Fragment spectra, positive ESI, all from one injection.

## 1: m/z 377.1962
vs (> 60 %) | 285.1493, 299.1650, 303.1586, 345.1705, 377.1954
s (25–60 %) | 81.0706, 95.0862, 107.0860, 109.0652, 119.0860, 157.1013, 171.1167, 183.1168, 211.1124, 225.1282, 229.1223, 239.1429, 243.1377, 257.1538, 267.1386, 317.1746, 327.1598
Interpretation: Ion C21H29O6+, likely [M+H]+ of C21H28O6; structure open. Class: Prenol lipids. (p = 0.86). RT 580 s.
Annotated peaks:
  81.0706 C6H9+
  95.0862 C7H11+
  107.0860 C8H11+
  109.0652 C7H9O+
  119.0860 C9H11+
  157.1013 C12H13+
  171.1167 C13H15+
  183.1168 C14H15+
  211.1124 C15H15O+
  225.1282 C16H17O+
  229.1223 C15H17O2+
  257.1538 C17H21O2+
  267.1386 C18H19O2+
  285.1493 C18H21O3+ loss of C3H8O3
  299.1650 C19H23O3+ loss of C2H6O3
  327.1598 C20H23O4+ loss of CH6O2
  345.1705 C20H25O5+ loss of CH4O
  377.1954 precursor

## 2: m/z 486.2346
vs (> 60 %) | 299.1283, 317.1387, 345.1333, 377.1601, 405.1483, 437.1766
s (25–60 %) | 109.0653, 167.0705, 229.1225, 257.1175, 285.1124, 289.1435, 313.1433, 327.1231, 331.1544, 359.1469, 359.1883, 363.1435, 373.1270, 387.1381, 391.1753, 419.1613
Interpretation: The ion is C23H36NO10+. RT 552 s.

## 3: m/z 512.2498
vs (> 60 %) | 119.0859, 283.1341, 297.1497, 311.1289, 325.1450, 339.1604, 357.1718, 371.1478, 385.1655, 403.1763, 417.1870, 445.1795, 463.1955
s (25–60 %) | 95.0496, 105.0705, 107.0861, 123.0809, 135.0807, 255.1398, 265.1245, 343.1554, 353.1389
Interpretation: Ion C25H38NO10+, likely [M+NH4]+ of C25H34O10; structure open. (p = 0.93). RT 545 s.
Annotated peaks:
  95.0496 C6H7O+
  105.0705 C8H9+
  107.0861 C8H11+
  119.0859 C9H11+
  123.0809 C8H11O+
  135.0807 C9H11O+
  255.1398 C17H19O2+
  385.1655 C22H25O6+
  403.1763 C22H27O7+

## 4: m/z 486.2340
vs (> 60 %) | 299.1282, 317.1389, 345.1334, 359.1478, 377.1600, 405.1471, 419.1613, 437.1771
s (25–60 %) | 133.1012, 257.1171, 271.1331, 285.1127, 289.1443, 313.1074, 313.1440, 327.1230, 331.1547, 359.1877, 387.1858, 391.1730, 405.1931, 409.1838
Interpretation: Ion C23H36NO10+, likely [M+NH4]+ of C23H32O10; structure open. (p = 0.91). RT 558 s.
Annotated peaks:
  133.1012 C10H13+
  289.1443 C17H21O4+
  359.1877 C21H27O5+
  377.1600 C20H25O7+
  405.1931 C22H29O7+ loss of CH7NO3

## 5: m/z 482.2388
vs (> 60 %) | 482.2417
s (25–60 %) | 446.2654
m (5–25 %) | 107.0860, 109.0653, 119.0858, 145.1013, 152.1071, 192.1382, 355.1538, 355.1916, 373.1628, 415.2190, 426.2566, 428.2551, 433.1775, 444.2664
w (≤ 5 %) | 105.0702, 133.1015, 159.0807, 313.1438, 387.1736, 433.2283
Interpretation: The ion is C24H36NO9+. This scan alone may not settle the call. RT 575 s.

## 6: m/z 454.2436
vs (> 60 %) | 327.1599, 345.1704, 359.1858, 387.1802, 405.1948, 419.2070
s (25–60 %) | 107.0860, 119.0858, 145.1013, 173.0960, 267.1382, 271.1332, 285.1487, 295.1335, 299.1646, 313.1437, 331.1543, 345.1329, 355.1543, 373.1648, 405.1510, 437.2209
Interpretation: Ion C23H36NO8+, likely [M+NH4]+ of C23H32O8; structure open. (p = 0.98). RT 557 s.
Annotated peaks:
  107.0860 C8H11+
  119.0858 C9H11+
  145.1013 C11H13+
  173.0960 C12H13O+
  327.1599 C20H23O4+
  345.1704 C20H25O5+
  355.1543 C21H23O5+ loss of C2H13NO3
  359.1858 C21H27O5+ loss of C2H9NO3
  373.1648 C21H25O6+ loss of C2H11NO2
  387.1802 C22H27O6+ loss of CH9NO2
  419.2070 C23H31O7+ loss of H2O + NH3

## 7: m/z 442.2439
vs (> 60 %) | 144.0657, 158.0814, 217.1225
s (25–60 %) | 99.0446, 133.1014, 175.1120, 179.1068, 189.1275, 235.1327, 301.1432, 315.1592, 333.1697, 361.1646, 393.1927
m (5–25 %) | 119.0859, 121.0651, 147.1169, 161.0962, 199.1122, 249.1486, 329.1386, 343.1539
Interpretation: Tentative composition C22H36NO8+. (p = 0.75). RT 580 s.
Annotated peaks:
  99.0446 C5H7O2+
  119.0859 C9H11+
  121.0651 C8H9O+
  133.1014 C10H13+
  147.1169 C11H15+
  158.0814 C7H12NO3+
  161.0962 C11H13O+
  175.1120 C12H15O+
  179.1068 C11H15O2+
  189.1275 C13H17O+
  199.1122 C14H15O+
  217.1225 C14H17O2+
  249.1486 C15H21O3+
  315.1592 C19H23O4+
  329.1386 C19H21O5+
  333.1697 C19H25O5+
  393.1927 C21H29O7+ loss of CH7NO

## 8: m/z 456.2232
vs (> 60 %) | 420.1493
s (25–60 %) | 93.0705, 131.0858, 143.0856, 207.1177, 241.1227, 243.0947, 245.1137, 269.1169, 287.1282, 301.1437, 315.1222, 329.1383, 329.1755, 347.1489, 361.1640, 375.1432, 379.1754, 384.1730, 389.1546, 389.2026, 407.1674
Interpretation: Ion C22H34NO9+, likely [M+NH4]+ of C22H30O9; structure open. RT 541 s.

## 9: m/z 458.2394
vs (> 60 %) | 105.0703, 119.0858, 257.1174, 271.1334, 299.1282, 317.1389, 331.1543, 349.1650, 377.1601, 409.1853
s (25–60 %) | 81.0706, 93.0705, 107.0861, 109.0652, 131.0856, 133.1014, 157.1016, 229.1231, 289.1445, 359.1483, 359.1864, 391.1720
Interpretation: The ion is C22H36NO9+. (p = 0.97). RT 569 s.
Annotated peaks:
  81.0706 C6H9+
  93.0705 C7H9+
  105.0703 C8H9+
  107.0861 C8H11+
  109.0652 C7H9O+
  119.0858 C9H11+
  131.0856 C10H11+
  133.1014 C10H13+
  157.1016 C12H13+
  229.1231 C15H17O2+
  331.1543 C19H23O5+
  349.1650 C19H25O6+
  359.1864 C21H27O5+ loss of CH9NO4
  377.1601 C20H25O7+ loss of C2H11NO2

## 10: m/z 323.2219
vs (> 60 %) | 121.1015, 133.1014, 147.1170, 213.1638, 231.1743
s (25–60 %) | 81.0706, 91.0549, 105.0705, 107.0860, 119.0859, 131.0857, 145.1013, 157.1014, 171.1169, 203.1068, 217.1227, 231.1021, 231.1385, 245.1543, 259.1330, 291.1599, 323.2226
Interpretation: A weak lead: MG 16:4, C19H30O4, [M+H]+. (p = 0.51). RT 560 s.
Annotated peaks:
  81.0706 C6H9+
  91.0549 C7H7+
  105.0705 C8H9+
  107.0860 C8H11+
  119.0859 C9H11+
  121.1015 C9H13+
  131.0857 C10H11+
  133.1014 C10H13+
  145.1013 C11H13+
  147.1170 C11H15+
  157.1014 C12H13+
  171.1169 C13H15+
  213.1638 C16H21+
  231.1743 C16H23O+ loss of C3H8O3
  245.1543 C16H21O2+ loss of C3H10O2
  323.2226 precursor

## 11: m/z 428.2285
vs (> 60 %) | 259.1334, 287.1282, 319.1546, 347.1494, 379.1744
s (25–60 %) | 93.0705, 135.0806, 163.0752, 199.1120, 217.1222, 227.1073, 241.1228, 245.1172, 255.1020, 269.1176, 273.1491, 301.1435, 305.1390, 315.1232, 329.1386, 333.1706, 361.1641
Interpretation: Ion C21H34NO8+, likely [M+NH4]+ of C21H30O8; structure open. (p = 0.96). RT 578 s.
Annotated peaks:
  93.0705 C7H9+
  135.0806 C9H11O+
  163.0752 C10H11O2+
  199.1120 C14H15O+
  217.1222 C14H17O2+
  227.1073 C15H15O2+
  301.1435 C18H21O4+
  315.1232 C18H19O5+
  319.1546 C18H23O5+
  329.1386 C19H21O5+ loss of C2H13NO3
  333.1706 C19H25O5+ loss of C2H9NO3
  347.1494 C19H23O6+ loss of C2H11NO2

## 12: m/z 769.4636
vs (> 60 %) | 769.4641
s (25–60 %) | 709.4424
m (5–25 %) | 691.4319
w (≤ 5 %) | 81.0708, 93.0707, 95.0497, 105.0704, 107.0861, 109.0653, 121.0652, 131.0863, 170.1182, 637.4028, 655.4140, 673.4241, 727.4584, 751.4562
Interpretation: Losses from the precursor: H2O to 751.4562. Fragments with one fitting formula: 170.1182 C9H16NO2+. No formula scored well. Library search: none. RT 555 s.

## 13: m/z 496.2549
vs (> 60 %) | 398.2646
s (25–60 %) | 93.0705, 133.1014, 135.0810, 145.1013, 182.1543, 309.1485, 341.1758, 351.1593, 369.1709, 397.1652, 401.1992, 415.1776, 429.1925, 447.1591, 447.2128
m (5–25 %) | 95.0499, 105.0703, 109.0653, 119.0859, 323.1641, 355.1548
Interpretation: The ion is C25H38NO9+. (p = 1.00). RT 544 s.
Annotated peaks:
  93.0705 C7H9+
  95.0499 C6H7O+
  105.0703 C8H9+
  109.0653 C7H9O+
  119.0859 C9H11+
  133.1014 C10H13+
  135.0810 C9H11O+
  145.1013 C11H13+
  182.1543 C11H20NO+
  351.1593 C22H23O4+
  369.1709 C22H25O5+
  397.1652 C23H25O6+ loss of C2H13NO3
  415.1776 C23H27O7+ loss of C2H11NO2
  429.1925 C24H29O7+ loss of CH9NO2

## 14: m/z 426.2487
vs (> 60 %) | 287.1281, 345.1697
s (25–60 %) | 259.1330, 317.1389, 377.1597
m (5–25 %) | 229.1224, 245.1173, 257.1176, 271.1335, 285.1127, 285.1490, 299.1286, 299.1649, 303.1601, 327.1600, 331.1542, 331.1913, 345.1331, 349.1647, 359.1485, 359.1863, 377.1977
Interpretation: Ion C22H36NO7+, likely [M+NH4]+ of C22H32O7; structure open. Some main peaks are unassigned, so the spectrum may be mixed. RT 555 s.

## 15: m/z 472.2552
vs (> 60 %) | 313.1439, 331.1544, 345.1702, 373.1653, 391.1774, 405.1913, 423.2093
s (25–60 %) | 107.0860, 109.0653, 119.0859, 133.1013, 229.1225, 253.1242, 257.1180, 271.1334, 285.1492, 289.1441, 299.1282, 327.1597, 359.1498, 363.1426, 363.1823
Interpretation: The ion is C23H38NO9+. (p = 0.96). RT 568 s.
Annotated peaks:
  107.0860 C8H11+
  109.0653 C7H9O+
  119.0859 C9H11+
  133.1013 C10H13+
  229.1225 C15H17O2+
  253.1242 C17H17O2+
  257.1180 C16H17O3+
  327.1597 C20H23O4+
  345.1702 C20H25O5+
  359.1498 C20H23O6+
  363.1823 C20H27O6+
  373.1653 C21H25O6+ loss of C2H13NO3
  391.1774 C21H27O7+ loss of C2H11NO2
  405.1913 C22H29O7+ loss of CH9NO2

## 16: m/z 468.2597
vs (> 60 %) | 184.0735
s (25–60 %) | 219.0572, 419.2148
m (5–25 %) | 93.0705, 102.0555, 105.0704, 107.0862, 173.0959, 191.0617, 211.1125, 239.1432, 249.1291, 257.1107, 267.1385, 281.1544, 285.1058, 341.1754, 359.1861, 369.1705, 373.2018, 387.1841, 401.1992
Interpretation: Fragments with one fitting formula: 107.0862 C8H11+, 105.0704 C8H9+, 102.0555 C4H8NO2+, 93.0705 C7H9+. No formula scored well. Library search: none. RT 571 s.

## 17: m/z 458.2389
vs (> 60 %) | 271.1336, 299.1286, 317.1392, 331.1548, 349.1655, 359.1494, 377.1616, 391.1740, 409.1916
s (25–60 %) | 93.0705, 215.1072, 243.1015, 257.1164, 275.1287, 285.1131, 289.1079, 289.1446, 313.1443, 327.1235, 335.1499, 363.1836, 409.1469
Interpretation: Ion C22H36NO9+, likely [M+NH4]+ of C22H32O9; structure open. RT 540 s.

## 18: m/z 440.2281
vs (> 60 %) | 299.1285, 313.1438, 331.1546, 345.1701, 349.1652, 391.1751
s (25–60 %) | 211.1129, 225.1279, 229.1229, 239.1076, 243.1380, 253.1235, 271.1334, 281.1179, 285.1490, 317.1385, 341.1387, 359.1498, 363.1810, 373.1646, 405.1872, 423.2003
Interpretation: Ion C22H34NO8+, likely [M+NH4]+ of C22H30O8; structure open. (p = 0.98). RT 558 s.
Annotated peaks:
  211.1129 C15H15O+
  225.1279 C16H17O+
  229.1229 C15H17O2+
  239.1076 C16H15O2+
  243.1380 C16H19O2+
  313.1438 C19H21O4+
  331.1546 C19H23O5+
  341.1387 C20H21O5+ loss of C2H13NO3
  345.1701 C20H25O5+ loss of C2H9NO3
  349.1652 C19H25O6+ loss of C3H9NO2
  359.1498 C20H23O6+ loss of C2H11NO2
  363.1810 C20H27O6+ loss of C2H7NO2
  373.1646 C21H25O6+ loss of CH9NO2

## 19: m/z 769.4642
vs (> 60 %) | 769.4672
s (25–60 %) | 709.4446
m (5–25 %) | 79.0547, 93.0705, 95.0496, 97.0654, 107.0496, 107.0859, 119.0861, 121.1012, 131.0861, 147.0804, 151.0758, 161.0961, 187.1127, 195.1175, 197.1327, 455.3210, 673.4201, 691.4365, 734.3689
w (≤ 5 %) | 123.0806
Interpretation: Losses from the precursor: C2H4O2 to 709.4446. Fragments with one fitting formula: 131.0861 C10H11+, 123.0806 C8H11O+, 121.1012 C9H13+, 119.0861 C9H11+, 107.0859 C8H11+, 107.0496 C7H7O+, 97.0654 C6H9O+, 95.0496 C6H7O+, 93.0705 C7H9+, 79.0547 C6H7+. No formula scored well. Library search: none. RT 567 s.

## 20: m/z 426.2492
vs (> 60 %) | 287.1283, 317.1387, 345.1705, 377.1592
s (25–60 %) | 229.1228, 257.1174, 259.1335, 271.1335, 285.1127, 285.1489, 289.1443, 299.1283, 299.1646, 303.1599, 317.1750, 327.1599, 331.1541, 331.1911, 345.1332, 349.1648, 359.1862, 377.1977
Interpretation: Ion C22H36NO7+, likely [M+NH4]+ of C22H32O7; structure open. Some main peaks are unassigned, so the spectrum may be mixed. RT 564 s.

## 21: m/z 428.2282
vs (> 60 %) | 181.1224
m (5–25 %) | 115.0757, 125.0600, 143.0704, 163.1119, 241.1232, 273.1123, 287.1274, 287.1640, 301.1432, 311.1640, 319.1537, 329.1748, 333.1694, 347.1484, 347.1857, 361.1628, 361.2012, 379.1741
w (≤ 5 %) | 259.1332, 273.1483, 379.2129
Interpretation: Tentative composition C21H34NO8+. (p = 0.76). RT 556 s.
Annotated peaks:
  115.0757 C6H11O2+
  125.0600 C7H9O2+
  143.0704 C7H11O3+
  163.1119 C11H15O+
  181.1224 C11H17O2+
  329.1748 C20H25O4+ loss of CH9NO4
  347.1857 C20H27O5+ loss of CH7NO3

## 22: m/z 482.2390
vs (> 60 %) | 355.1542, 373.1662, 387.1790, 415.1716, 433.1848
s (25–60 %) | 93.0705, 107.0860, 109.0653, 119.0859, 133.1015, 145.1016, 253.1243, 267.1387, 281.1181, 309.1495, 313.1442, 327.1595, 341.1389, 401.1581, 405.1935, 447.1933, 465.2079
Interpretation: Ion C24H36NO9+, likely [M+NH4]+ of C24H32O9; structure open. (p = 0.96). RT 543 s.
Annotated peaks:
  93.0705 C7H9+
  107.0860 C8H11+
  109.0653 C7H9O+
  119.0859 C9H11+
  133.1015 C10H13+
  145.1016 C11H13+
  355.1542 C21H23O5+
  373.1662 C21H25O6+
  405.1935 C22H29O7+ loss of C2H7NO2

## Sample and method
Source given for the study: environmental samples
MS platform: Q Exactive
Material: seawater dissolved organic matter
Setting: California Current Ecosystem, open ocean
Extract: solid-phase extraction, PPL cartridge
Data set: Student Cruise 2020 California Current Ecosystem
